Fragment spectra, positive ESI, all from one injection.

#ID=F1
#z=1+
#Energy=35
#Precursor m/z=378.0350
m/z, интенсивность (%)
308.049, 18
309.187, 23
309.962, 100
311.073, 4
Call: Reads as inorganic or metal-containing ion. A better scan would help confirm this. RT = 29.8 min

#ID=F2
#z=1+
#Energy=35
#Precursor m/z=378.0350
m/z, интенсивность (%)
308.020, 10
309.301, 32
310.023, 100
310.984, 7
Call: Reads as inorganic or metal-containing ion. A better scan would help confirm this. RT = 29.9 min

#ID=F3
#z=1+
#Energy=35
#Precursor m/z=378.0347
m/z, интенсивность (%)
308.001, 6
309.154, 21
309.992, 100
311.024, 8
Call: Reads as inorganic or metal-containing ion. A better scan would help confirm this. RT = 29.9 min

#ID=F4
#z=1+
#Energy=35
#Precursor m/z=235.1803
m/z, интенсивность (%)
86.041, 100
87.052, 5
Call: Best ion formula, uncertain: C14H23N2O+. A better scan would help confirm this. Much of the strong signal is not assigned to this ion. RT = 29.9 min

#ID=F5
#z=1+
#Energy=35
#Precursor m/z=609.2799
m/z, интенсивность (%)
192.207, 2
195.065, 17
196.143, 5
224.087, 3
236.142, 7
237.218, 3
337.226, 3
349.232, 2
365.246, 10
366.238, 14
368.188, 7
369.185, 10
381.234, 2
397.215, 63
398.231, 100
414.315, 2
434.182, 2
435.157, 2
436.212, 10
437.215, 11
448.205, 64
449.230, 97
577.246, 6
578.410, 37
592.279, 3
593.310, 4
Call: Tentatively Reserpine, COC(=O)C1C2CC3c4[nH]c5cc(OC)ccc5c4CCN3CC2CC(OC(=O)c2cc(OC)c(OC)c(OC)c2)C1OC (C33H40N2O9, [M+H]+). RT = 29.9 min.
Ranked candidates for C33H40N2O9 [M+H]+: Reserpine, COC(=O)C1C2CC3c4[nH]c5cc(OC)ccc5c4CCN3CC2CC(OC(=O)c2cc(OC)c(OC)c(OC)c2)C1OC 0.56; Methoserpidine, COC(=O)C1C2CC3c4[nH]c5ccc(OC)cc5c4CCN3CC2CC(OC(=O)c2cc(OC)c(OC)c(OC)c2)C1OC 0.03; other 0.41

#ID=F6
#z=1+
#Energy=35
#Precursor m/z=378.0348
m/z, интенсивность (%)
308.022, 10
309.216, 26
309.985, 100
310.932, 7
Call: Reads as inorganic or metal-containing ion. A better scan would help confirm this. RT = 29.9 min

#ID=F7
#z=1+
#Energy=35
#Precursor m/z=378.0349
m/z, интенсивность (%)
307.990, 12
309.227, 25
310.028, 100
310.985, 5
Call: Reads as inorganic or metal-containing ion. A better scan would help confirm this. RT = 30.0 min

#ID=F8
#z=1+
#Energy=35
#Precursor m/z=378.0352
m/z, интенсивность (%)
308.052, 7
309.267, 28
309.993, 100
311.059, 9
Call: Reads as inorganic or metal-containing ion. A better scan would help confirm this. RT = 30.0 min

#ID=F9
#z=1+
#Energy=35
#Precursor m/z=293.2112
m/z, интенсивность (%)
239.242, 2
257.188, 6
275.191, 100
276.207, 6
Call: The ion is C18H29O3+. A better scan would help confirm this. Much of the strong signal is not assigned to this ion. RT = 30.0 min

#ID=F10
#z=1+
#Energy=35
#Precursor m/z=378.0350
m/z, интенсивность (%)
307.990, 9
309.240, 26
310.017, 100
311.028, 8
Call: Reads as inorganic or metal-containing ion. A better scan would help confirm this. RT = 30.1 min

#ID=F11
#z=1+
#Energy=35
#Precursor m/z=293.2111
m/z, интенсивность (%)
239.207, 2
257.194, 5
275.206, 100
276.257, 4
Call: The ion is C18H29O3+. A better scan would help confirm this. Much of the strong signal is not assigned to this ion. RT = 30.1 min

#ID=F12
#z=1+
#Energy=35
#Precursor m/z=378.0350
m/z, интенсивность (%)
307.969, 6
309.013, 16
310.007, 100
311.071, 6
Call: Reads as inorganic or metal-containing ion. A better scan would help confirm this. RT = 30.1 min

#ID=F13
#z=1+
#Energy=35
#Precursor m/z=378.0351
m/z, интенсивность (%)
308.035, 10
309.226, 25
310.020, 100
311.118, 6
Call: Reads as inorganic or metal-containing ion. A better scan would help confirm this. RT = 30.2 min

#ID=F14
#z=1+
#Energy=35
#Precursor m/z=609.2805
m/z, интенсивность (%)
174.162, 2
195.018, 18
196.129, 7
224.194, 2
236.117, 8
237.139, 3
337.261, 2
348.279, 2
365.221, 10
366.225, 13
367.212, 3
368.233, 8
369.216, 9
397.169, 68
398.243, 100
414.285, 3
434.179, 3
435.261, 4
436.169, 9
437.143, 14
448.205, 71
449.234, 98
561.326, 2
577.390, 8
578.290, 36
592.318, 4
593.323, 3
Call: Tentatively Reserpine, COC(=O)C1C2CC3c4[nH]c5cc(OC)ccc5c4CCN3CC2CC(OC(=O)c2cc(OC)c(OC)c(OC)c2)C1OC (C33H40N2O9, [M+H]+). A better scan would help confirm this. RT = 30.2 min.
Ranked candidates for C33H40N2O9 [M+H]+: Reserpine, COC(=O)C1C2CC3c4[nH]c5cc(OC)ccc5c4CCN3CC2CC(OC(=O)c2cc(OC)c(OC)c(OC)c2)C1OC 0.58; other 0.42

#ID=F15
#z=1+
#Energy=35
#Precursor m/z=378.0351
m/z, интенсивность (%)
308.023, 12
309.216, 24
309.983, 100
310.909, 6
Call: Reads as inorganic or metal-containing ion. RT = 30.2 min

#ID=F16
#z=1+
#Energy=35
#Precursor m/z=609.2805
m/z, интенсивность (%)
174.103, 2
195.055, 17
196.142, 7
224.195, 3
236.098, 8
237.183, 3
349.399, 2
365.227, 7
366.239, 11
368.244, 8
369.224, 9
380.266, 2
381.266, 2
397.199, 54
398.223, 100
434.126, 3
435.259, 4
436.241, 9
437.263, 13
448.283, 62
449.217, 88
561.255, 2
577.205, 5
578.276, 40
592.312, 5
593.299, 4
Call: Tentatively Reserpine, COC(=O)C1C2CC3c4[nH]c5cc(OC)ccc5c4CCN3CC2CC(OC(=O)c2cc(OC)c(OC)c(OC)c2)C1OC (C33H40N2O9, [M+H]+). A better scan would help confirm this. RT = 30.2 min.
Ranked candidates for C33H40N2O9 [M+H]+: Reserpine, COC(=O)C1C2CC3c4[nH]c5cc(OC)ccc5c4CCN3CC2CC(OC(=O)c2cc(OC)c(OC)c(OC)c2)C1OC 0.52; Methoserpidine, COC(=O)C1C2CC3c4[nH]c5ccc(OC)cc5c4CCN3CC2CC(OC(=O)c2cc(OC)c(OC)c(OC)c2)C1OC 0.03; other 0.45

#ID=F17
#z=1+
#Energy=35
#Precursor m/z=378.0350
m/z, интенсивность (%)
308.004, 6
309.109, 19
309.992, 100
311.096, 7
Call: Reads as inorganic or metal-containing ion. A better scan would help confirm this. RT = 30.2 min

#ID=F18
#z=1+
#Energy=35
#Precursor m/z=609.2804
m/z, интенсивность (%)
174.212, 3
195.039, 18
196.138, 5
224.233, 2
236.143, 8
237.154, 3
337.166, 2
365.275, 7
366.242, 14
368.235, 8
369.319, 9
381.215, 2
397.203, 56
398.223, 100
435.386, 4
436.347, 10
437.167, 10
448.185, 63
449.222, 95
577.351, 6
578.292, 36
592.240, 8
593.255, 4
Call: Tentatively Reserpine, COC(=O)C1C2CC3c4[nH]c5cc(OC)ccc5c4CCN3CC2CC(OC(=O)c2cc(OC)c(OC)c(OC)c2)C1OC (C33H40N2O9, [M+H]+). A better scan would help confirm this. RT = 30.2 min.
Ranked candidates for C33H40N2O9 [M+H]+: Reserpine, COC(=O)C1C2CC3c4[nH]c5cc(OC)ccc5c4CCN3CC2CC(OC(=O)c2cc(OC)c(OC)c(OC)c2)C1OC 0.52; Methoserpidine, COC(=O)C1C2CC3c4[nH]c5ccc(OC)cc5c4CCN3CC2CC(OC(=O)c2cc(OC)c(OC)c(OC)c2)C1OC 0.03; other 0.45

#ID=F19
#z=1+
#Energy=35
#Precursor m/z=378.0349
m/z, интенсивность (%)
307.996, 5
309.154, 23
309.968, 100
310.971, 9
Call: Reads as inorganic or metal-containing ion. A better scan would help confirm this. RT = 30.3 min

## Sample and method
Listed for the study as a whole: Jatropha curcas, blank sample
Mass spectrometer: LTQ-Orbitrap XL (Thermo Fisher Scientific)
Sample: organism: Jatropha curcas; dev stage: stage 3; tissue: fruit; isolate: KDRI2022_SE15_JC0003
Data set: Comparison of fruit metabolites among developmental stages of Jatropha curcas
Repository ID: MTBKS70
